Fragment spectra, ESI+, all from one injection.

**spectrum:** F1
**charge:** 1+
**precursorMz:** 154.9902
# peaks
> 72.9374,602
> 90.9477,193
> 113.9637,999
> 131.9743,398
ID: Likely inorganic or metal-containing ion. Eluted at 7.8 min.

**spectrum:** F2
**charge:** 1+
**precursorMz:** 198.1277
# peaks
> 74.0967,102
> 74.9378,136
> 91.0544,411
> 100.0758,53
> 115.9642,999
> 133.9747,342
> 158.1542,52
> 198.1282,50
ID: The ion is C14H16N+. Much of the strong signal is not assigned to this ion. Eluted at 7.9 min.

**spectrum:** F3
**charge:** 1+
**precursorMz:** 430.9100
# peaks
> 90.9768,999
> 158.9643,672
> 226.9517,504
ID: Likely inorganic or metal-containing ion. Eluted at 8.0 min.

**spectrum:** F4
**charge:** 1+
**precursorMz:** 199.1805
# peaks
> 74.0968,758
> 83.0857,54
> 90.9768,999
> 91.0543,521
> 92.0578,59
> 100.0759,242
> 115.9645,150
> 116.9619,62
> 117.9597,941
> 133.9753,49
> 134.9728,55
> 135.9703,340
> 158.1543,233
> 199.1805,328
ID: Best ion formula, uncertain: C11H23N2O+. Much of the strong signal is not assigned to this ion. Eluted at 8.0 min.

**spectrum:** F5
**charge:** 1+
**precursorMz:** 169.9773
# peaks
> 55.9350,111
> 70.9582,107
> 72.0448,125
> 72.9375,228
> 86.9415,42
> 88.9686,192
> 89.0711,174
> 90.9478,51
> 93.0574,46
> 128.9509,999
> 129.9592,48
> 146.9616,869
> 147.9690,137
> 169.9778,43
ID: Likely inorganic or metal-containing ion. Eluted at 8.1 min.

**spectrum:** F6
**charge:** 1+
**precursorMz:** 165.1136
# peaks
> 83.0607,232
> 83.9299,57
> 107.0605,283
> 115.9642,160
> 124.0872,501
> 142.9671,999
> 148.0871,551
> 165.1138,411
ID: Best ion formula, uncertain: C8H13N4+. Eluted at 8.1 min.
Fragment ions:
  83.0607 = C4H7N2+
  107.0605 = C6H7N2+
  124.0872 = C6H10N3+
  148.0871 = C8H10N3+
  165.1138 = C8H13N4+ (precursor)

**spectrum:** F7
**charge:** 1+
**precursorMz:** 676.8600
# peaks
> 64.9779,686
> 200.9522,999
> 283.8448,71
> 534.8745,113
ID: Likely inorganic or metal-containing ion. Eluted at 8.1 min.

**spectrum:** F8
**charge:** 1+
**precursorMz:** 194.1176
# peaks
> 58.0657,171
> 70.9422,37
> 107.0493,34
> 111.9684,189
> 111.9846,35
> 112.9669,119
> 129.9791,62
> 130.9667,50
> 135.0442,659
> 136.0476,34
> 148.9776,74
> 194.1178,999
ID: Likely formula C11H16NO2 ([M]+, ion C11H16NO2+). Eluted at 8.1 min.
Fragment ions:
  58.0657 = C3H8N+
  107.0493 = C7H7O+
  135.0442 = C8H7O2+
  194.1178 = C11H16NO2+ (precursor)
Candidates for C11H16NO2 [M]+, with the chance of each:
  (4-carboxyphenyl)methyl-trimethylazanium, C[N+](C)(C)Cc1ccc(C(=O)O)cc1 0.53
  other 0.47

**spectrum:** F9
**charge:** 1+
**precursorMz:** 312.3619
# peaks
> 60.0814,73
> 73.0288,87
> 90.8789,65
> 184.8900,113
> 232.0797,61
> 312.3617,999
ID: Best ion formula, uncertain: C21H46N+. Eluted at 8.2 min.

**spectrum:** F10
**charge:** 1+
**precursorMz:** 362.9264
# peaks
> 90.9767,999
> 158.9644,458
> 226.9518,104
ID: Probably not a sample metabolite as such: salt cluster ion, C5H5O10Na6+. Eluted at 8.2 min.

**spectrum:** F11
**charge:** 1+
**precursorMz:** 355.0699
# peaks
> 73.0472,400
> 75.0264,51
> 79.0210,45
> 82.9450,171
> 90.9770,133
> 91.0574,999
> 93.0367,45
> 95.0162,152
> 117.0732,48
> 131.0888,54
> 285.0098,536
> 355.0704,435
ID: Likely siloxane background ion. Eluted at 8.3 min.

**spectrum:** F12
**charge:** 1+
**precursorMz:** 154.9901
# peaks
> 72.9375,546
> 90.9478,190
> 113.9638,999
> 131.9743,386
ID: Likely inorganic or metal-containing ion. Eluted at 8.3 min.

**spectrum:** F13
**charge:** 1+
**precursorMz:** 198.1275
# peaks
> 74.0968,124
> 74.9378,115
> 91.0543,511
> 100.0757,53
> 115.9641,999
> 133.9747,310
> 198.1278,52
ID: The ion is C14H16N+. Much of the strong signal is not assigned to this ion. Eluted at 8.4 min.

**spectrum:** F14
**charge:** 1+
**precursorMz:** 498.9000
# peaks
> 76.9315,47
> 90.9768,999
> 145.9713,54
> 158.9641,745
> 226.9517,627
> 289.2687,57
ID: Probably not a sample metabolite as such: salt cluster ion, C7H3O10F6Na6+. Eluted at 8.4 min.

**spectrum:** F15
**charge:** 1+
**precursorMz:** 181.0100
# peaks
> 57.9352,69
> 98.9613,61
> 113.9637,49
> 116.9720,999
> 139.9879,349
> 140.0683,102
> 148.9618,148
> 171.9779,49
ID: Likely inorganic or metal-containing ion. Eluted at 8.4 min.

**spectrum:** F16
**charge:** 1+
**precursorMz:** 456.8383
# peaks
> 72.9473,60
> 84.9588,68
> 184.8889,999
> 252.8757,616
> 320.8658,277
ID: Likely inorganic or metal-containing ion. This scan alone may not settle the call. Eluted at 8.4 min.

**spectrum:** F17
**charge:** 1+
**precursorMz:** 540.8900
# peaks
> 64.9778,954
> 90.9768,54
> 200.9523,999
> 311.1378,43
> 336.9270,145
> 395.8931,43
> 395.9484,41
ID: Likely inorganic or metal-containing ion. Eluted at 8.5 min.

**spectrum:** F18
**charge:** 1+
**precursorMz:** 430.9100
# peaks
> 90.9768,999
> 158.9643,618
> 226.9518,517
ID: Likely inorganic or metal-containing ion. Eluted at 8.5 min.

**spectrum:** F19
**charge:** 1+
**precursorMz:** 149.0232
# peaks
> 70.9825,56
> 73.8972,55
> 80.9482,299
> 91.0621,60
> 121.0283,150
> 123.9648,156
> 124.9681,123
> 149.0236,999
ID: The ion is C8H5O3+. Eluted at 8.5 min.

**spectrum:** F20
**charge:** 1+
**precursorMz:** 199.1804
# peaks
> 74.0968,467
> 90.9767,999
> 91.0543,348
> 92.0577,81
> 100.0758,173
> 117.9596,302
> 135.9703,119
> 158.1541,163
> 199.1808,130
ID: Best ion formula, uncertain: C11H23N2O+. Much of the strong signal is not assigned to this ion. Eluted at 8.5 min.

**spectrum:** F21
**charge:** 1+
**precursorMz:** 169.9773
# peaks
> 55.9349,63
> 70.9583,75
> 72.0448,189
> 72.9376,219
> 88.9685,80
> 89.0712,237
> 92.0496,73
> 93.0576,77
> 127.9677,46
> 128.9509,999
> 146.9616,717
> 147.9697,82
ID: Likely inorganic or metal-containing ion. Eluted at 8.6 min.

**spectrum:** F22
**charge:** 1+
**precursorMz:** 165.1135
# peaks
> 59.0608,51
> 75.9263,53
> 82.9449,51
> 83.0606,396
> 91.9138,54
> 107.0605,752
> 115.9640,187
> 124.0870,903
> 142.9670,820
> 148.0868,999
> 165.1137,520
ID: Best ion formula, uncertain: C8H13N4+. Eluted at 8.6 min.
Fragment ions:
  59.0608 = C2H7N2+
  83.0606 = C4H7N2+
  107.0605 = C6H7N2+
  124.0870 = C6H10N3+
  148.0868 = C8H10N3+
  165.1137 = C8H13N4+ (precursor)

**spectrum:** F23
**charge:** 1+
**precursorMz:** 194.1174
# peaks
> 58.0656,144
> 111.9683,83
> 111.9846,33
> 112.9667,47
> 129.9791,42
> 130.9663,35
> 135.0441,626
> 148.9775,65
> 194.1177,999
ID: Likely formula C11H16NO2 ([M]+, ion C11H16NO2+). Eluted at 8.6 min.
Fragment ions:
  58.0656 = C3H8N+
  135.0441 = C8H7O2+
  194.1177 = C11H16NO2+ (precursor)
Candidates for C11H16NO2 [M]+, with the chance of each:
  (4-carboxyphenyl)methyl-trimethylazanium, C[N+](C)(C)Cc1ccc(C(=O)O)cc1 0.53
  other 0.47

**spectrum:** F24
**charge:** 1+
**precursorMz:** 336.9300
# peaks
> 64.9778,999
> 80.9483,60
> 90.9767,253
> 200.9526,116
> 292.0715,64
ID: Likely inorganic or metal-containing ion. Eluted at 8.6 min.

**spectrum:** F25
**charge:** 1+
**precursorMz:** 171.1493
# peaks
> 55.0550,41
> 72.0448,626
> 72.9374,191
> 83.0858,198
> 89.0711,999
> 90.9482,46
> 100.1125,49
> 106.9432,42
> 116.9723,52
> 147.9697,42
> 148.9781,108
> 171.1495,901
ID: [M+H]+ of C9H18N2O; best candidate, uncertain: 3-Cyclohexyl-1,1-dimethylurea, CN(C)C(=O)NC1CCCCC1. Eluted at 8.7 min.
Fragment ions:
  55.0550 = C4H7+
  72.0448 = C3H6NO+
  83.0858 = C6H11+
  89.0711 = C3H9N2O+
  100.1125 = C6H14N+
  171.1495 = C9H19N2O+ (precursor)
Candidates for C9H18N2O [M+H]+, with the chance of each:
  3-Cyclohexyl-1,1-dimethylurea, CN(C)C(=O)NC1CCCCC1 0.59
  other 0.41

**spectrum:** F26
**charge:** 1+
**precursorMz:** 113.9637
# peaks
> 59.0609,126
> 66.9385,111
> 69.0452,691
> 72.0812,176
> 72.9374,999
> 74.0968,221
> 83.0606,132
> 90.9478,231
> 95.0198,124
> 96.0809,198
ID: Probably not a sample metabolite as such: iron adduct ion, FeC2H4NO+. This scan alone may not settle the call. Eluted at 8.7 min.

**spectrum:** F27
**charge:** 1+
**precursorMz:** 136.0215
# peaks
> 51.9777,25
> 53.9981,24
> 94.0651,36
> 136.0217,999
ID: Best ion formula, uncertain: C7H6NS+. Eluted at 8.7 min.

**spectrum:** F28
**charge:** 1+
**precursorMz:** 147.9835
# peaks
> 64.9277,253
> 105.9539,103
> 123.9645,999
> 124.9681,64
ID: Likely inorganic or metal-containing ion. Eluted at 8.7 min.

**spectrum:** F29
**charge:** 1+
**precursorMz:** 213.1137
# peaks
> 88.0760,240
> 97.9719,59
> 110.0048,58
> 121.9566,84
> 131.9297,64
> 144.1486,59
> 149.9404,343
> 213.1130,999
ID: Best ion formula, uncertain: C12H13N4+. This ion alone may not settle the call. Eluted at 8.8 min.

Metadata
Instrument: Q Exactive
Run type: blank
Study: ONR Primary - Rat - fecal
